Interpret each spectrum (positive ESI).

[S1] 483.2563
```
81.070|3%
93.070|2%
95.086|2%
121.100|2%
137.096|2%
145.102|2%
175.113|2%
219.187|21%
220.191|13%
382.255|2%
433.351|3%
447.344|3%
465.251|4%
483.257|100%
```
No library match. No confident formula. By mass alone: 145.102 C11H13+, 137.096 C9H13O+, 95.086 C7H11+, 93.070 C7H9+, 81.070 C6H9+. RT 8.6 min.

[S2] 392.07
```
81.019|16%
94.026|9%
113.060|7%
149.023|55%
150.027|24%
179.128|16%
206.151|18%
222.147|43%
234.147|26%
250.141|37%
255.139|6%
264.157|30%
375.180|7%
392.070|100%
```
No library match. No confident formula. By mass alone: 113.060 C6H9O2+. RT 8.6 min.

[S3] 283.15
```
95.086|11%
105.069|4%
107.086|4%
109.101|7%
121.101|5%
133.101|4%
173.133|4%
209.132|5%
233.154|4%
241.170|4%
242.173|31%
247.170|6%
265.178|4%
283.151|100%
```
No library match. No confident formula. By mass alone: 133.101 C10H13+, 121.101 C9H13+, 109.101 C8H13+, 107.086 C8H11+, 95.086 C7H11+. RT 8.7 min.

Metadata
Source given for the study: environmental samples
Instrument: Q Exactive
Preparation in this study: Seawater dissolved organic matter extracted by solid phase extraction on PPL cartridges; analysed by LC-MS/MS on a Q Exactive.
Run details: material: coral reef seawater dissolved organic matter; setting: coral reef; extract: PPL solid phase extraction
Data set: Coral Reef DOM - HRAMP
